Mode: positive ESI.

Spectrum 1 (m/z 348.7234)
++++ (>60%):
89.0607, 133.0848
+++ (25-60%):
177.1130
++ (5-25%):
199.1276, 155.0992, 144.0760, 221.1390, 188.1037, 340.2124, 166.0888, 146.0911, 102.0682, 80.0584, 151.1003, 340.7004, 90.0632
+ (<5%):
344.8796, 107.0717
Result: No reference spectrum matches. No formula scored well. Small ions: 146.0911 C5H12N3O2+, 144.0760 C5H10N3O2+. RT = 3.2 min

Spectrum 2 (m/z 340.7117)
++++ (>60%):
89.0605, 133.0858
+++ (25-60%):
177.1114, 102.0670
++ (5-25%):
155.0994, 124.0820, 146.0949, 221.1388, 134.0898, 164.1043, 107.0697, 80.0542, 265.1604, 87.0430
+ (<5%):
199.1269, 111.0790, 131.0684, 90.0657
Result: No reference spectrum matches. No formula scored well. Small ions: 107.0697 C4H11O3+, 89.0605 C4H9O2+, 87.0430 C4H7O2+. RT = 3.2 min

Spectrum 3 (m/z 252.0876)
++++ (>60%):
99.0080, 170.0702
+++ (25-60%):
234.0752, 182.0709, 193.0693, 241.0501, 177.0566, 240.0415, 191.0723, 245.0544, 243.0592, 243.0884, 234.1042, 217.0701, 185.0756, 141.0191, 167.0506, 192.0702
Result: Ion formula probably C12H14NO5+. This scan alone may not settle the call. Much of the strong signal is not assigned to this ion. RT = 3.3 min

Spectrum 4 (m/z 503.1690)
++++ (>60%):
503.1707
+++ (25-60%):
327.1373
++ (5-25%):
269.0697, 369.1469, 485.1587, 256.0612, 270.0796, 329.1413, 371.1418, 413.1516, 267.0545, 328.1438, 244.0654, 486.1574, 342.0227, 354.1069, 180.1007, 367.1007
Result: Ion formula probably C24H28ClN4O6+. This scan alone may not settle the call. RT = 3.3 min.
Possible structures for C24H27ClN4O6 [M+H]+ (probability): C[N+]1(C2OC(C(=O)[O-])C(O)C(O)C2O)CCN(C2=Nc3cc(Cl)ccc3Nc3ccccc32)CC1: 13%; Clozapine glucuronide, CN1CCN(C2=Nc3cc(Cl)ccc3N(C3OC(C(=O)O)C(O)C(O)C3O)c3ccccc32)CC1: 9%; not listed: 78%

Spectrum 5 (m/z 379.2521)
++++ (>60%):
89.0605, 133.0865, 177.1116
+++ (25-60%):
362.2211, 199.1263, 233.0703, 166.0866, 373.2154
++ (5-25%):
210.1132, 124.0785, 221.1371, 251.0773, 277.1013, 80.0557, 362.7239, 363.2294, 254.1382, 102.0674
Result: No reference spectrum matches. No formula scored well. Small ions: 133.0865 C6H13O3+, 89.0605 C4H9O2+. RT = 3.3 min

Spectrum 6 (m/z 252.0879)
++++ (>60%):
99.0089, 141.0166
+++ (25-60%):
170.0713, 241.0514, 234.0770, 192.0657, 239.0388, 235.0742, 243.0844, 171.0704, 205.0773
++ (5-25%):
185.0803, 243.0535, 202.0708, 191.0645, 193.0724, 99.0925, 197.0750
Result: Ion formula probably C12H14NO5+. This scan alone may not settle the call. Much of the strong signal is not assigned to this ion. RT = 3.3 min

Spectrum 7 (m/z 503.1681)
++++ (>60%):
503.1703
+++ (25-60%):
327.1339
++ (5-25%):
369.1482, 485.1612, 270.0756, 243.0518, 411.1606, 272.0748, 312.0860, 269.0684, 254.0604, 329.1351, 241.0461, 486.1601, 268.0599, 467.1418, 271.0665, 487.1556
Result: Ion formula probably C24H28ClN4O6+. This scan alone may not settle the call. RT = 3.3 min.
Possible structures for C24H27ClN4O6 [M+H]+ (probability): C[N+]1(C2OC(C(=O)[O-])C(O)C(O)C2O)CCN(C2=Nc3cc(Cl)ccc3Nc3ccccc32)CC1: 13%; Clozapine glucuronide, CN1CCN(C2=Nc3cc(Cl)ccc3N(C3OC(C(=O)O)C(O)C(O)C3O)c3ccccc32)CC1: 9%; not listed: 78%

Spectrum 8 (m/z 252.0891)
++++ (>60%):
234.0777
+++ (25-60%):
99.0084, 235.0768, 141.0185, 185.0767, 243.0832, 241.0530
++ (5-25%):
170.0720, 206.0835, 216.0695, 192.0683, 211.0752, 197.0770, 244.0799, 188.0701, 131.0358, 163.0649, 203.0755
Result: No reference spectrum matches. No formula scored well. Losses from the precursor: H2O to 234.0777, CH2O2 to 206.0835, C2H4O2 to 192.0683. Small ions: 99.0084 C4H3O3+. RT = 3.3 min

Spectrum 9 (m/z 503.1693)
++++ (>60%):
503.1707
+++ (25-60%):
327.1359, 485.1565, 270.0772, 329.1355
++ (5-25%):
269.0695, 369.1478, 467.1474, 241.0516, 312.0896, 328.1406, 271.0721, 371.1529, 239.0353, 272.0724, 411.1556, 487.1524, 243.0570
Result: Ion formula probably C24H28ClN4O6+. RT = 3.3 min.
Possible structures for C24H27ClN4O6 [M+H]+ (probability): C[N+]1(C2OC(C(=O)[O-])C(O)C(O)C2O)CCN(C2=Nc3cc(Cl)ccc3Nc3ccccc32)CC1: 18%; Clozapine glucuronide, CN1CCN(C2=Nc3cc(Cl)ccc3N(C3OC(C(=O)O)C(O)C(O)C3O)c3ccccc32)CC1: 12%; not listed: 70%

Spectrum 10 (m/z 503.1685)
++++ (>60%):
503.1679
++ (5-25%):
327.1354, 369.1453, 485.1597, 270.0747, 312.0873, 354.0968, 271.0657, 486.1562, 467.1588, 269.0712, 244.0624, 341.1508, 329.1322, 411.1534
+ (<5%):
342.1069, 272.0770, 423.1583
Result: Ion formula probably C24H28ClN4O6+. RT = 3.4 min.
Possible structures for C24H27ClN4O6 [M+H]+ (probability): C[N+]1(C2OC(C(=O)[O-])C(O)C(O)C2O)CCN(C2=Nc3cc(Cl)ccc3Nc3ccccc32)CC1: 14%; Clozapine glucuronide, CN1CCN(C2=Nc3cc(Cl)ccc3N(C3OC(C(=O)O)C(O)C(O)C3O)c3ccccc32)CC1: 7%; not listed: 79%

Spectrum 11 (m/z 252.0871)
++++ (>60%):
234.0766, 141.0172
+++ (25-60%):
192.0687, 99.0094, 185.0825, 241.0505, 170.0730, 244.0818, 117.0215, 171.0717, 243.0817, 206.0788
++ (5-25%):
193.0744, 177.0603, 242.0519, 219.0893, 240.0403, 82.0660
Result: Ion formula probably C12H14NO5+. This scan alone may not settle the call. RT = 3.4 min

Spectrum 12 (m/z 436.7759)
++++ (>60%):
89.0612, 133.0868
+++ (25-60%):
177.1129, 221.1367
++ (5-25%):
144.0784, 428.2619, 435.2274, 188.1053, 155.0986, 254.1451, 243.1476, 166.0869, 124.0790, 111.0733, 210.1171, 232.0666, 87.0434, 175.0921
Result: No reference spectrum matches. No formula scored well. Small ions: 166.0869 C9H12NO2+, 87.0434 C4H7O2+. RT = 3.4 min

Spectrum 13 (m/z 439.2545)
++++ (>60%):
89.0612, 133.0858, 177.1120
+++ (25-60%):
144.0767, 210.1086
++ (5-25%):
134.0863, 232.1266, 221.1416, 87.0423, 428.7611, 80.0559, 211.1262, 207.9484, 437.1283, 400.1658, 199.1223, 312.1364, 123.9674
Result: Ion formula probably C20H39O10+. This scan alone may not settle the call. RT = 3.4 min

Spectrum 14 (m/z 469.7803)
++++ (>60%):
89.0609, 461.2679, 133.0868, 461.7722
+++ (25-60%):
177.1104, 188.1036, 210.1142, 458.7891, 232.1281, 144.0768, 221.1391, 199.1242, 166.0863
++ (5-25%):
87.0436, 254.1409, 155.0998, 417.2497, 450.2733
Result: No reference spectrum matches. No formula scored well. Small ions: 87.0436 C4H7O2+. RT = 3.5 min

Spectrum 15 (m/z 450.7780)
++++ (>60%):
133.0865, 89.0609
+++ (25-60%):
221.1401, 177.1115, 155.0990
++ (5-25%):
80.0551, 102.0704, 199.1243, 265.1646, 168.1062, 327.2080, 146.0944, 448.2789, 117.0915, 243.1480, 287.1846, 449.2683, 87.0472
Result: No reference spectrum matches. No formula scored well. Small ions: 133.0865 C6H13O3+, 117.0915 C6H13O2+. RT = 3.5 min

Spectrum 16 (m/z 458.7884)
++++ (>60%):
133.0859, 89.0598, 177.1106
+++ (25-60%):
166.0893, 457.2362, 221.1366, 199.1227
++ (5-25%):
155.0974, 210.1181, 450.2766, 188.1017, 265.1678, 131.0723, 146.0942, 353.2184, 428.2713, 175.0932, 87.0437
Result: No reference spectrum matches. No formula scored well. Small ions: 133.0859 C6H13O3+, 89.0598 C4H9O2+, 87.0437 C4H7O2+. RT = 3.5 min

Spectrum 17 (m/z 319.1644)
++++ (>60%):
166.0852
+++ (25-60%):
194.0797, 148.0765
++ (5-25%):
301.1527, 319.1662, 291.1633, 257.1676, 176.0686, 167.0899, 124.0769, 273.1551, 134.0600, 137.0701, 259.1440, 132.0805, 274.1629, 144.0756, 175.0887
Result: Ion C17H23N2O4+, likely [M+H]+ of C17H22N2O4; structure open. RT = 3.5 min

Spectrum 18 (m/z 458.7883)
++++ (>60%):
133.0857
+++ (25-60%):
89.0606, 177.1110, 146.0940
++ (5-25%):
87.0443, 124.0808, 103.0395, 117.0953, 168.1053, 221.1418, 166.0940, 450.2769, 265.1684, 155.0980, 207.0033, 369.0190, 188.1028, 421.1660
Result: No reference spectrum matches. No formula scored well. Small ions: 103.0395 C4H7O3+, 89.0606 C4H9O2+, 87.0443 C4H7O2+. RT = 3.5 min

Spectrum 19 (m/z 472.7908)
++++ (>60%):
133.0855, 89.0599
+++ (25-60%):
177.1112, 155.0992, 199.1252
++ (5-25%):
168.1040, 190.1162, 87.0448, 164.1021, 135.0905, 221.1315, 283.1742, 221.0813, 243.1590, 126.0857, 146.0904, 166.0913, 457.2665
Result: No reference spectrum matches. No formula scored well. Small ions: 89.0599 C4H9O2+, 87.0448 C4H7O2+. RT = 3.5 min

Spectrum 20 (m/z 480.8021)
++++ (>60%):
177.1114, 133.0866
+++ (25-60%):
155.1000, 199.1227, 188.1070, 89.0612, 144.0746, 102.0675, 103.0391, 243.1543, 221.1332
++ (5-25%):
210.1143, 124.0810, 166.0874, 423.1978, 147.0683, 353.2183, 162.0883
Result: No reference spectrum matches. No formula scored well. Small ions: 133.0866 C6H13O3+, 103.0391 C4H7O3+. RT = 3.5 min

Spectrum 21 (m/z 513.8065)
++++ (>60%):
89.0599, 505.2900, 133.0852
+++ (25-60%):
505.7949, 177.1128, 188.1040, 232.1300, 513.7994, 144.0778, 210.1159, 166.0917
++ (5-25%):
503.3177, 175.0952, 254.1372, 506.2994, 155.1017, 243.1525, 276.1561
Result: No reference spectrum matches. No formula scored well. Small ions: 89.0599 C4H9O2+. RT = 3.5 min

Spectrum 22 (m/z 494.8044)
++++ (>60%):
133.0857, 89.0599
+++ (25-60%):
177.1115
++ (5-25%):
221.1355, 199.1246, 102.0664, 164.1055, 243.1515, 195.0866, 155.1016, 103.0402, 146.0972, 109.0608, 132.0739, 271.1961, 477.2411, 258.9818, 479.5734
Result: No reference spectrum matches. No formula scored well. Small ions: 89.0599 C4H9O2+. RT = 3.6 min

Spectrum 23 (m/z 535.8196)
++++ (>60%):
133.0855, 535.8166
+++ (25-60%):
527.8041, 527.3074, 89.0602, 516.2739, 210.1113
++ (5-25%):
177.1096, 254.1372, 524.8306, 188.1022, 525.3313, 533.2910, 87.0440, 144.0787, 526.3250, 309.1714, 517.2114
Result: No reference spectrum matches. No formula scored well. Small ions: 89.0602 C4H9O2+, 87.0440 C4H7O2+. RT = 3.6 min

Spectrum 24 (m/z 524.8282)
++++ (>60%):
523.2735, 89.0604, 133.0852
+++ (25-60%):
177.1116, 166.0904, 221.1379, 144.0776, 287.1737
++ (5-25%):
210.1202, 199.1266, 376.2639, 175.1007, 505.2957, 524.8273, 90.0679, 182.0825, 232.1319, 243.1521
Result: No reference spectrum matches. No formula scored well. Small ions: 89.0604 C4H9O2+. RT = 3.6 min

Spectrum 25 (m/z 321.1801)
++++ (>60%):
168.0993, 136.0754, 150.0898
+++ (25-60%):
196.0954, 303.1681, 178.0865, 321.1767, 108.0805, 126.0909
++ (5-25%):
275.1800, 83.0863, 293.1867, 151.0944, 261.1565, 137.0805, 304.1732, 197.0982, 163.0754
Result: Ion C17H25N2O4+, likely [M+H]+ of C17H24N2O4; structure open. RT = 3.6 min

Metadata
Source: Homo sapiens
Instrument: maXis
Study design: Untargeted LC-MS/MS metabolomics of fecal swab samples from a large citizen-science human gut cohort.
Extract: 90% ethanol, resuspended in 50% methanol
Clinical group: unhealthy (not otherwise specified)
Material: feces
Study: AmericanGut3K dataset
Accession: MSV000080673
